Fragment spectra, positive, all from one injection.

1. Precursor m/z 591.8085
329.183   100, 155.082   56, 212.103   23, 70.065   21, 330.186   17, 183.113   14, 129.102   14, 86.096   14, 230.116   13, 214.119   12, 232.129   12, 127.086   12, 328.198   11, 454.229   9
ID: Low-mass fragments fit 155.082 C7H11N2O2+, 86.096 C5H12N+, 70.065 C4H8N+. tR 3.7 min.

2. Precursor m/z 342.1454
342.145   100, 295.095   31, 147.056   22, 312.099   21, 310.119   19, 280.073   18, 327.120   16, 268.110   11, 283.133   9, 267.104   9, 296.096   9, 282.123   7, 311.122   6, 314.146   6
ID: Tentative composition C18H20N3O4+. tR 3.7 min.

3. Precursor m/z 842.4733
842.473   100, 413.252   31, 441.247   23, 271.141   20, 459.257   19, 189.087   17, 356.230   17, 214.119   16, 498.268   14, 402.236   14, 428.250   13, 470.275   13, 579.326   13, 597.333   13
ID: No annotation. tR 3.7 min.

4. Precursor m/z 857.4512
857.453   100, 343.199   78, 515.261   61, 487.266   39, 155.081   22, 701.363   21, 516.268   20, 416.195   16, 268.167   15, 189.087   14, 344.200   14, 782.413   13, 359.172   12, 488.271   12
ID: Low-mass fragments fit 155.081 C7H11N2O2+. tR 3.7 min.

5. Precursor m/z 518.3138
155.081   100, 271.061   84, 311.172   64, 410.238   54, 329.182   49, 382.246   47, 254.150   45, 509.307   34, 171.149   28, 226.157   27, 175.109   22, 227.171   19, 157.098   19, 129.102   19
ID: Low-mass fragments fit 157.098 C7H13N2O2+, 129.102 C6H13N2O+. tR 3.8 min.

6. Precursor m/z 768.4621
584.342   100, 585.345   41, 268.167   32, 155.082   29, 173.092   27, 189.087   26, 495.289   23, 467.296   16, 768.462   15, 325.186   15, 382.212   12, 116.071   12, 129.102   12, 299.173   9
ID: Low-mass fragments fit 173.092 C7H13N2O3+, 155.082 C7H11N2O2+, 116.071 C5H10NO2+. tR 3.8 min.

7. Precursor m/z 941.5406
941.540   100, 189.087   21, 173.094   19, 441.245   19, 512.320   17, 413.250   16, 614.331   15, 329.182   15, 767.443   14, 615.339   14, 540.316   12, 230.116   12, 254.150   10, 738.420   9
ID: No annotation. tR 3.8 min.

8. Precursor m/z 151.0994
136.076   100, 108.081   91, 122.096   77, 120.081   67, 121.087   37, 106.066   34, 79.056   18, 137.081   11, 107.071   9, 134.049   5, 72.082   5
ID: Low-mass fragments fit 136.076 C8H10NO+, 122.096 C8H12N+, 108.081 C7H10N+. tR 3.8 min.

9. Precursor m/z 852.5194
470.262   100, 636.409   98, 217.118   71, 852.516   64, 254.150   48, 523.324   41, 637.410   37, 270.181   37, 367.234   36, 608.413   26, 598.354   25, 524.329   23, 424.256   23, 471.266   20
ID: Tentatively CC(C)CC(NC(=O)C(NC(=O)C1CCCN1C(=O)C(C)NC(=O)C(NC(=O)CNC(=O)C1CCCN1C(=O)C(N)C(C)C)C(C)C)C(C)O)C(=O)NC(C(=O)O)C(C)C or a related isomer (C40H69N9O11, [M+H]+). tR 3.9 min.

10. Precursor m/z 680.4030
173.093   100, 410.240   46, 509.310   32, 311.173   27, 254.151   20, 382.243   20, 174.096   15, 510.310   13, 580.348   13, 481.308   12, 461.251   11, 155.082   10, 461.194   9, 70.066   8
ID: Low-mass fragments fit 173.093 C7H13N2O3+, 155.082 C7H11N2O2+. tR 3.9 min.

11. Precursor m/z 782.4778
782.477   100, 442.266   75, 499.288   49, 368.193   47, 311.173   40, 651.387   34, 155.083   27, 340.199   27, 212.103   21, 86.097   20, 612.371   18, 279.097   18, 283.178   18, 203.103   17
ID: Low-mass fragments fit 86.097 C5H12N+. tR 3.9 min.

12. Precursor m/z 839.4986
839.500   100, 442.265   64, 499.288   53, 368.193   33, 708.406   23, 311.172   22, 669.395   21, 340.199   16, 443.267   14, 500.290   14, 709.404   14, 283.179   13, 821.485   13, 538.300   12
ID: Unknown. tR 3.9 min.

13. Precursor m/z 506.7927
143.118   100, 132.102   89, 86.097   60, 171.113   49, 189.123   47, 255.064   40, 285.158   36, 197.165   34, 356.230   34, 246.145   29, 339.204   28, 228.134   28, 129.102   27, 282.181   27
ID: Low-mass fragments fit 143.118 C7H15N2O+, 132.102 C6H14NO2+, 86.097 C5H12N+. tR 4.0 min.

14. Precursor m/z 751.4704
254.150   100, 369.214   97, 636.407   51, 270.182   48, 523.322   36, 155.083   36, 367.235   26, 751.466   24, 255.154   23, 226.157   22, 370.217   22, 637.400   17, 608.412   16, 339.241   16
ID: No confident match or formula. tR 4.0 min.

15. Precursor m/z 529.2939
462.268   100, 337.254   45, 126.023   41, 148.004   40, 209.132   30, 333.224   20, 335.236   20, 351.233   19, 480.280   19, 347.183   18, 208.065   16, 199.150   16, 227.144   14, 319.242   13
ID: Tentative composition C26H45N2O7S+. Likely class: Steroids and steroid derivatives. tR 4.2 min.

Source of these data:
Source: Acinonyx jubatus
Mass spectrometer: maXis
Material: feces
Method: C18 positive ESI maXis
Health: healthy
Treatment: original diet (Special Beef)
Project: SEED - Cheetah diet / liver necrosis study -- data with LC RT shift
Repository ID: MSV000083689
